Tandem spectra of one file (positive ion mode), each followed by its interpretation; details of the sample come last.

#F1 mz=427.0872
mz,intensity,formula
85.0291,35,
123.0443,103,C7H7O2+
127.0392,31,
133.0285,90,C8H5O2+
151.0390,40,C8H7O3+
179.0339,999,C9H7O4+
180.0374,35,
Which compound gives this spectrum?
[M+H]+ of C18H18O12; a weak lead is O=C(O)CC(=O)OCC1OC(Oc2cc3ccc(=O)oc3cc2O)C(O)C(O)C1O or something close to it. Class: Coumarins and derivatives. Collision energy 27.5.
Structure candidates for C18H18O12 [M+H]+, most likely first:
  O=C(O)CC(=O)OCC1OC(Oc2cc3ccc(=O)oc3cc2O)C(O)C(O)C1O (16%)
  O=C(O)CC(=O)OCC1OC(Oc2c(O)ccc3ccc(=O)oc23)C(O)C(O)C1O (in silico) (6%)
  O=C(O)CC(=O)OCC1OC(Oc2ccc3ccc(=O)oc3c2O)C(O)C(O)C1O (in silico) (6%)
  other (72%)

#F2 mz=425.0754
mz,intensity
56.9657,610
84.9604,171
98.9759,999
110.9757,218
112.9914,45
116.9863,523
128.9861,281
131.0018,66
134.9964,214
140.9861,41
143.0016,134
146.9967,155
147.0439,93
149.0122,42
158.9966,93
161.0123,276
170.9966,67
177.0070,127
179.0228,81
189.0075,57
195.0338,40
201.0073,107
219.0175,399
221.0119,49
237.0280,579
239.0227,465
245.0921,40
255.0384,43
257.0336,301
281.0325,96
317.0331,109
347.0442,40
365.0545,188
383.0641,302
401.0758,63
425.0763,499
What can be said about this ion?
Reads as calcium adduct ion (CaC17H21O10+). Collision energy 27.5.

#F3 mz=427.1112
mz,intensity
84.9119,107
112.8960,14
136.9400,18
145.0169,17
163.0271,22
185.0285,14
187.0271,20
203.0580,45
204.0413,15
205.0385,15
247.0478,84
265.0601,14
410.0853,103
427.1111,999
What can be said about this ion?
Precursor loses NH3 to 410.0853, C6H10O5 to 265.0601, C6H12O6 to 247.0478. Collision energy 27.5.

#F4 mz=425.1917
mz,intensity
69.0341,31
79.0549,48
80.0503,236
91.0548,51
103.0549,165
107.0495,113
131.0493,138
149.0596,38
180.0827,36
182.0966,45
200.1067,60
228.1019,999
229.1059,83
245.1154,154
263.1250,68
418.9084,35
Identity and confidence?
Fragments with one fitting formula: 107.0495 C7H7O+, 103.0549 C8H7+, 91.0548 C7H7+. Collision energy 27.5.

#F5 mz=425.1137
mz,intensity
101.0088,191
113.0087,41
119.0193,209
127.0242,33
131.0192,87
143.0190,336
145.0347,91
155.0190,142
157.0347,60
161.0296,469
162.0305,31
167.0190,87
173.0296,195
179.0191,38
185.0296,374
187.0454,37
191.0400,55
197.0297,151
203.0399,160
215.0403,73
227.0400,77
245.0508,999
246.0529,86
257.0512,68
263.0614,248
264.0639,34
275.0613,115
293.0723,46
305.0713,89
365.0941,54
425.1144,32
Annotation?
Precursor loses C6H10O5 to 263.0614, C6H12O6 to 245.0508, C12H20O10 to 101.0088. Collision energy 27.5.

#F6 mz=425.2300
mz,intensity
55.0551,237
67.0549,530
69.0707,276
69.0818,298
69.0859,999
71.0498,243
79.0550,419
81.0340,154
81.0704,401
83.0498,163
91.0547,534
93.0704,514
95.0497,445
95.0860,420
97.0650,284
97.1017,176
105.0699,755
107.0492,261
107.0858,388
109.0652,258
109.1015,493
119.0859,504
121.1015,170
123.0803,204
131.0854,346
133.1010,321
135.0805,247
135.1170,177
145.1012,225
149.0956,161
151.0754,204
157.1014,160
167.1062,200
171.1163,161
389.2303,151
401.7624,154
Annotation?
Fragments with one fitting formula: 157.1014 C12H13+, 145.1012 C11H13+, 135.1170 C10H15+, 135.0805 C9H11O+, 131.0854 C10H11+, 123.0803 C8H11O+, 121.1015 C9H13+, 119.0859 C9H11+, 109.1015 C8H13+, 109.0652 C7H9O+, 107.0858 C8H11+, 107.0492 C7H7O+, 105.0699 C8H9+, 97.1017 C7H13+, 97.0650 C6H9O+, 95.0860 C7H11+, 95.0497 C6H7O+, 93.0704 C7H9+, 91.0547 C7H7+, 83.0498 C5H7O+, 81.0704 C6H9+, 81.0340 C5H5O+, 79.0550 C6H7+, 71.0498 C4H7O+, 67.0549 C5H7+. Possible markers: 91.0547 (benzyl or tropylium). Collision energy 27.5.

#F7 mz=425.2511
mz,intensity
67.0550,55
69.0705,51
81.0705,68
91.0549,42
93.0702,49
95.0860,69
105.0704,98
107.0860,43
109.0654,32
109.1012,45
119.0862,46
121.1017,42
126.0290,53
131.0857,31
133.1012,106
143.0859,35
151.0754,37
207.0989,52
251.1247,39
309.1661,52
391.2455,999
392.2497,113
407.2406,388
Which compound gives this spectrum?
Ranked ion formulas (unconfirmed): C21H38NaO7+ 0.75. The first would be C21H38O7 as [M+Na]+. Assuming C21H38NaO7+: fragments: 407.2406 C21H36NaO6+, 207.0989 C10H16NaO3+, 133.1012 C10H13+, 121.1017 C9H13+, 119.0862 C9H11+, 109.1012 C8H13+, 107.0860 C8H11+, 105.0704 C8H9+, 95.0860 C7H11+, 93.0702 C7H9+, 91.0549 C7H7+, 81.0705 C6H9+, 69.0705 C5H9+, 67.0550 C5H7+. Precursor loses H2O to 407.2406. Collision energy 27.5.

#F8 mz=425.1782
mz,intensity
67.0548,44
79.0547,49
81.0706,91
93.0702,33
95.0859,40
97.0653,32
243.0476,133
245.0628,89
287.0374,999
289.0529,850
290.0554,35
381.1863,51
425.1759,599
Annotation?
Fragments with one fitting formula: 81.0706 C6H9+. Collision energy 27.5.

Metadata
Organism listed for the study: Lygodium japonicum
Acquired on: Q Exactive
Data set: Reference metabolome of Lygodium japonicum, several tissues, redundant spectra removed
